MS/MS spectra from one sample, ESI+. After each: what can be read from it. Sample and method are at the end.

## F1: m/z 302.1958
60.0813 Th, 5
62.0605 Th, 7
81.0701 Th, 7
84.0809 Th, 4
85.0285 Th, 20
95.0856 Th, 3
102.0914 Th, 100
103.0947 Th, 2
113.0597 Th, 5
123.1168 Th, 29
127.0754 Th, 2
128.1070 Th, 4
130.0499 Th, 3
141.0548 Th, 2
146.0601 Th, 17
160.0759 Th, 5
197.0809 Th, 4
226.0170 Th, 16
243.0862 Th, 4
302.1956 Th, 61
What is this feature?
Tentatively CC1(C)CC(OC(=O)CCC(=O)O)CC(C)(C)N1CCO (C15H27NO5, [M+H]+). Estimated probability 0.58. Retention 1.0 min.
Assigned peaks: 60.0813: C3H10N+; 62.0605: C2H8NO+; 81.0701: C6H9+; 84.0809: C5H10N+; 85.0285: C4H5O2+; 102.0914: C5H12NO+; 113.0597: C6H9O2+; 123.1168: C9H15+; 146.0601: C9H8NO+; 160.0759: C10H10NO+; 302.1956: C15H28NO5+ (precursor)
Structure candidates for C15H27NO5 [M+H]+, most likely first: CC1(C)CC(OC(=O)CCC(=O)O)CC(C)(C)N1CCO, p=0.58; not listed, p=0.42

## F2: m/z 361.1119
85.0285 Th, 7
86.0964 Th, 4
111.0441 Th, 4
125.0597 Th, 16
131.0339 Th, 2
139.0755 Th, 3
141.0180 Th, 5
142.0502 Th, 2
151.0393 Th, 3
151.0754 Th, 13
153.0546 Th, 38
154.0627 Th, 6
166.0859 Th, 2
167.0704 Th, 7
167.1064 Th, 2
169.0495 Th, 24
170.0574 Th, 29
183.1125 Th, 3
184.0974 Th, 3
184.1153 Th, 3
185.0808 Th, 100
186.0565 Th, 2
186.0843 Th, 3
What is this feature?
Likely formula C15H20O10 ([M+H]+, ion C15H21O10+). This scan alone may not settle the call. Estimated probability 0.76. Retention 1.0 min.
Assigned peaks: 85.0285: C4H5O2+; 111.0441: C6H7O2+; 125.0597: C7H9O2+; 141.0180: C6H5O4+; 151.0754: C9H11O2+; 153.0546: C8H9O3+; 167.0704: C9H11O3+; 169.0495: C8H9O4+; 170.0574: C8H10O4+•; 185.0808: C9H13O4+
Structure candidates for C15H20O10 [M+H]+, most likely first: Benzoic acid + 1O, 2MeO, O-Hex, COc1cc(C(=O)OC2OC(CO)C(O)C(O)C2O)cc(OC)c1O, p=0.21; Glucosyringic acid, COc1cc(C(=O)O)cc(OC)c1OC1OC(CO)C(O)C(O)C1O, p=0.10; not listed, p=0.69

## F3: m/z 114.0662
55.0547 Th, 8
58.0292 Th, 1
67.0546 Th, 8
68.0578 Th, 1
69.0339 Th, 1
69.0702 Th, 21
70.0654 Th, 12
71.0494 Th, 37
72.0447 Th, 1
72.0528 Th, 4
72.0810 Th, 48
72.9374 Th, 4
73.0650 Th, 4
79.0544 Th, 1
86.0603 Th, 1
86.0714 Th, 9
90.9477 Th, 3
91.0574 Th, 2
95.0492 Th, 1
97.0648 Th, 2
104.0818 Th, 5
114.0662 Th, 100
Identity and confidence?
Ion formula probably C4H8N3O+. This scan alone may not settle the call. Retention 1.1 min.

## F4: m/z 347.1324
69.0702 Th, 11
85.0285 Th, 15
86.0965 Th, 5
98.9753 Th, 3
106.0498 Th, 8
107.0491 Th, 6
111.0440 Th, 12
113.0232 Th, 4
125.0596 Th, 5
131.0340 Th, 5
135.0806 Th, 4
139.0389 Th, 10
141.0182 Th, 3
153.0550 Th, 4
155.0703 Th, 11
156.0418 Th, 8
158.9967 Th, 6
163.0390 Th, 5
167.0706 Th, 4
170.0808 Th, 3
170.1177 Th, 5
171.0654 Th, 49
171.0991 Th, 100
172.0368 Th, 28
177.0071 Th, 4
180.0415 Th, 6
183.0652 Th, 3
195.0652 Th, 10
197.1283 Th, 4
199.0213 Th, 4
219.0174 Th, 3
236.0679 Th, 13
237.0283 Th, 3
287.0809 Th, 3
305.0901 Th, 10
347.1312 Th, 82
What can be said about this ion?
Small ions: 155.0703 C8H11O3+, 106.0498 C3H8NO3+, 85.0285 C4H5O2+, 69.0702 C5H9+. Retention 1.1 min.

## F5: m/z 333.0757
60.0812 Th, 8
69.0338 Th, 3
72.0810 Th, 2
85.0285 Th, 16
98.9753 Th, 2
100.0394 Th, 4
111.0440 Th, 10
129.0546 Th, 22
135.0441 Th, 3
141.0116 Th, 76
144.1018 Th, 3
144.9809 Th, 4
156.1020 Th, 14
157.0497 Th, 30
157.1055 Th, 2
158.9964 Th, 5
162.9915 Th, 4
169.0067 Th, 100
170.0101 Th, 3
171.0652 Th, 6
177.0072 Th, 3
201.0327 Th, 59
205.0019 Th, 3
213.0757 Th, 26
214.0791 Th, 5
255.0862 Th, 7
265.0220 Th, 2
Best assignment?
Likely COC(=O)Cc1cn(C2OC(CO)C(O)C2O)c(=S)[nH]c1=O (C12H16N2O7S, [M+H]+). Class: Pyrimidine nucleosides. Estimated probability 0.72. Retention 1.1 min.
Assigned peaks: 60.0812: C3H10N+; 85.0285: C4H5O2+; 111.0440: C6H7O2+; 129.0546: C6H9O3+; 141.0116: C5H5N2OS+; 156.1020: C8H14NO2+; 157.0497: C7H9O4+; 158.9964: C2H7O6S+; 169.0067: C6H5N2O2S+; 171.0652: C8H11O4+; 201.0327: C7H9N2O3S+ from *n1cc(CC(=O)OC)c(=O)[nH]c1=S; 213.0757: C10H13O5+; 255.0862: C12H15O6+
Structure candidates, most likely first: COC(=O)Cc1cn(C2OC(CO)C(O)C2O)c(=S)[nH]c1=O as [M+H]+, p=0.72; COC(=O)CSc1[nH]c(=O)cc[n+]1C1OC(CO)C(O)C1O as [M+H]+, p=0.04; not listed, p=0.24

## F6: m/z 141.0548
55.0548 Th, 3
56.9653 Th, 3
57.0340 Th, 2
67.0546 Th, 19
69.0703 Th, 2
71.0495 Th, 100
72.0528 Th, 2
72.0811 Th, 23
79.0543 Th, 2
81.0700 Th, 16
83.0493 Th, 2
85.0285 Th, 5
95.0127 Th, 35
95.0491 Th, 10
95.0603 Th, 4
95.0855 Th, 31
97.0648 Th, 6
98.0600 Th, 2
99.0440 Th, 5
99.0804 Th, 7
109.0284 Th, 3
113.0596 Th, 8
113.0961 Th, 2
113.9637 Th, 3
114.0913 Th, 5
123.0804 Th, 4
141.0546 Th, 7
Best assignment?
Likely formula C7H8O3 ([M+H]+, ion C7H9O3+). Estimated probability 0.74. Retention 1.1 min.
Assigned peaks: 67.0546: C5H7+; 71.0495: C4H7O+; 85.0285: C4H5O2+; 95.0127: C5H3O2+; 95.0491: C6H7O+; 97.0648: C6H9O+; 99.0440: C5H7O2+; 113.0596: C6H9O2+; 141.0546: C7H9O3+ (precursor)

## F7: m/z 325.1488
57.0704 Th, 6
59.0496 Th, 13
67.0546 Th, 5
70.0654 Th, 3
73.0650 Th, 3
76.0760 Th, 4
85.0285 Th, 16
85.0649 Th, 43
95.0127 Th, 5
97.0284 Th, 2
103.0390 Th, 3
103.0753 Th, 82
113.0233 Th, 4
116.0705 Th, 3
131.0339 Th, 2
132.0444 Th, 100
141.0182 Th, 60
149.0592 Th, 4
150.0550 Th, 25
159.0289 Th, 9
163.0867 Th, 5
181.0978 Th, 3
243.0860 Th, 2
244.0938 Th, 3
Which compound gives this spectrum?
Likely formula C13H24O9 ([M+H]+, ion C13H25O9+). Estimated probability 0.98. Retention 1.1 min.
Assigned peaks: 57.0704: C4H9+; 59.0496: C3H7O+; 67.0546: C5H7+; 85.0285: C4H5O2+; 85.0649: C5H9O+; 95.0127: C5H3O2+; 103.0753: C5H11O2+; 141.0182: C6H5O4+; 159.0289: C6H7O5+

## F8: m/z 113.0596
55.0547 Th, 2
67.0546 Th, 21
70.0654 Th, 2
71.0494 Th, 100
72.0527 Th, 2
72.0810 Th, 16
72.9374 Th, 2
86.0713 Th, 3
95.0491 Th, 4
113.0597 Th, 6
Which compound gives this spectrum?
Likely formula C6H8O2 ([M+H]+, ion C6H9O2+). Estimated probability 0.76. Retention 1.1 min.
Assigned peaks: 67.0546: C5H7+; 71.0494: C4H7O+; 95.0491: C6H7O+; 113.0597: C6H9O2+ (precursor)

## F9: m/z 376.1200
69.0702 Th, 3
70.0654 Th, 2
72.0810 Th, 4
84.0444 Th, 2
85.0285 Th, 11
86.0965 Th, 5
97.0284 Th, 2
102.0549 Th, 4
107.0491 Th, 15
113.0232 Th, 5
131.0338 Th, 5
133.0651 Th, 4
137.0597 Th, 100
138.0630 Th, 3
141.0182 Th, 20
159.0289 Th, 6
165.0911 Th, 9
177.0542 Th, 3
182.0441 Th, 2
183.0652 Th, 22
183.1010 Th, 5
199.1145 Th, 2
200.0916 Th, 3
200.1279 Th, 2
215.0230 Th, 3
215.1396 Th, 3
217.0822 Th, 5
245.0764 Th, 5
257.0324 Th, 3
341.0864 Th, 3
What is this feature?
Small ions: 113.0232 C5H5O3+, 107.0491 C7H7O+, 85.0285 C4H5O2+. Retention 1.1 min.

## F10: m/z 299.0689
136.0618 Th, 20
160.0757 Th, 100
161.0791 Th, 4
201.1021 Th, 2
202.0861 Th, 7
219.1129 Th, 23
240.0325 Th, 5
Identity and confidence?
Tentatively CC(=O)NCCc1c[nH]c2ccc(OS(=O)(=O)O)cc12 (C12H14N2O5S, [M+H]+). Class: Organic sulfuric acids and derivatives. Estimated probability 0.57. Retention 1.1 min.
Assigned peaks: 160.0757: C10H10NO+; 202.0861: C12H12NO2+; 219.1129: C12H15N2O2+; 240.0325: C10H10NO4S+
Structure candidates for C12H14N2O5S [M+H]+, most likely first: CC(=O)NCCc1c[nH]c2ccc(OS(=O)(=O)O)cc12, p=0.57; not listed, p=0.43

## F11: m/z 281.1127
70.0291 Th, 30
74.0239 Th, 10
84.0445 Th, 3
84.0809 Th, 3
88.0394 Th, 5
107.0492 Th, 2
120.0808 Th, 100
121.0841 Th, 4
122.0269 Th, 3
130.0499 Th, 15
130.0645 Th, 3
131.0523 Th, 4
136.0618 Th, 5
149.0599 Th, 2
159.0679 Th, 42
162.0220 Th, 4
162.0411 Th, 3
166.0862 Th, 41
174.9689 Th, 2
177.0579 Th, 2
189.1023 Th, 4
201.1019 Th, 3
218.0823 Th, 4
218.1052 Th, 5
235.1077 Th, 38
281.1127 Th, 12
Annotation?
Tentatively Asp-Phe, NC(CC(=O)O)C(=O)NC(Cc1ccccc1)C(=O)O or a related isomer (C13H16N2O5, [M+H]+). Class: Carboxylic acids and derivatives. Estimated probability 0.69. Retention 1.1 min.
Assigned peaks: 70.0291: C3H4NO+; 74.0239: C2H4NO2+; 88.0394: C3H6NO2+; 120.0808: C8H10N+; 130.0499: C5H8NO3+; 159.0679: C10H9NO+•; 166.0862: C9H12NO2+; 189.1023: C11H13N2O+; 218.0823: C12H12NO3+; 235.1077: C12H15N2O3+; 281.1127: C13H17N2O5+ (precursor)
Structure candidates for C13H16N2O5 [M+H]+, most likely first: Asp-Phe, NC(CC(=O)O)C(=O)NC(Cc1ccccc1)C(=O)O, p=0.69; beta-aspartyl-phenylalanine, NC(CC(=O)NC(Cc1ccccc1)C(=O)O)C(=O)O, p=0.13; not listed, p=0.18

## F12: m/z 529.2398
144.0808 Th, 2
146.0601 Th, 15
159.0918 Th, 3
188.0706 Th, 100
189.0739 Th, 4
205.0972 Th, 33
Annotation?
Tentative formulas, best first: C25H41N2O6S2+, score 0.12. Retention 1.1 min.

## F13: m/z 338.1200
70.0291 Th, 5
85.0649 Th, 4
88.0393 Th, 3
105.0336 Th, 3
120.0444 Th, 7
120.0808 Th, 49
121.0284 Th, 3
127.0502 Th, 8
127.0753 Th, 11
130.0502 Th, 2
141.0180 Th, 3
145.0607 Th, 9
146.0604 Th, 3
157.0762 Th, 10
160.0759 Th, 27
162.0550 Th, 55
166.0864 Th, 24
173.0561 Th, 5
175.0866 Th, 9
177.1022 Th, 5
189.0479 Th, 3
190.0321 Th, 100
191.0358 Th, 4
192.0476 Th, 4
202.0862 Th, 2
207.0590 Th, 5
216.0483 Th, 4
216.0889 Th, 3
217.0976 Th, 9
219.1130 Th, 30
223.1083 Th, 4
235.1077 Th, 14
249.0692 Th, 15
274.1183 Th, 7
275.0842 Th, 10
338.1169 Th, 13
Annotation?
Small ions: 145.0607 C5H9N2O3+, 127.0753 C7H11O2+, 127.0502 C5H7N2O2+, 120.0808 C8H10N+, 70.0291 C3H4NO+. Tentative formulas, best first: C12H24N3O4S2+, score 0.13. Retention 1.1 min.

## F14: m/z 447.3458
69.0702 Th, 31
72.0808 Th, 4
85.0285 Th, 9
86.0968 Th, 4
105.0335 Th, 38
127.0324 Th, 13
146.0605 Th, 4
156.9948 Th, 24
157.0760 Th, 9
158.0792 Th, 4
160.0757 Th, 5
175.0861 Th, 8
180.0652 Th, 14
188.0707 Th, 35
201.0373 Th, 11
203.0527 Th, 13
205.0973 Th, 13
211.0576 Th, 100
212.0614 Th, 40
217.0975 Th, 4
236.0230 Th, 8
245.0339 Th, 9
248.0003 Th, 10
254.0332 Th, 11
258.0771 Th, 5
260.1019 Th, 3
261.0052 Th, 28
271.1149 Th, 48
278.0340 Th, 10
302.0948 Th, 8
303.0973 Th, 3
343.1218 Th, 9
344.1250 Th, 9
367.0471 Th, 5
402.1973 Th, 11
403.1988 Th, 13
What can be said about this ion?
Ion formula probably C28H47O4+. This scan alone may not settle the call. Some main peaks are unassigned, so the spectrum may be mixed. Retention 1.2 min.

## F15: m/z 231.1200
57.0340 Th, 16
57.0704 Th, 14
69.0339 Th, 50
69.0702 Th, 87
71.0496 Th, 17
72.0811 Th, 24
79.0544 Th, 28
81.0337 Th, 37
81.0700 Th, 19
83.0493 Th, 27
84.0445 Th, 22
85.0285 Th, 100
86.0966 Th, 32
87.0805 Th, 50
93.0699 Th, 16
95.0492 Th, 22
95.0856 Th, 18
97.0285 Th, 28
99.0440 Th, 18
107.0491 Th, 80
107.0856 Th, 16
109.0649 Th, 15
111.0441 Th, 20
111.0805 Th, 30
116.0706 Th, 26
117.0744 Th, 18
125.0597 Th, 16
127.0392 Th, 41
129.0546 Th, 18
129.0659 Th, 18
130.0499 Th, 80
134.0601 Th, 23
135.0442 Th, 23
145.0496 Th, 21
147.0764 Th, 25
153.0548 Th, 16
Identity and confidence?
Small ions: 107.0856 C8H11+, 95.0856 C7H11+, 93.0699 C7H9+, 87.0805 C5H11O+, 86.0966 C5H12N+, 84.0445 C4H6NO+, 81.0700 C6H9+, 79.0544 C6H7+, 72.0811 C4H10N+, 69.0702 C5H9+, 57.0704 C4H9+. Retention 1.2 min.

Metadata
Organism: Homo sapiens
MS platform: Q Exactive
Clinical group: healthy
Method: C18 positive ESI, Q Exactive
Extract: methanol
Material: urine
Study: Amerindians UrbanizationGradient
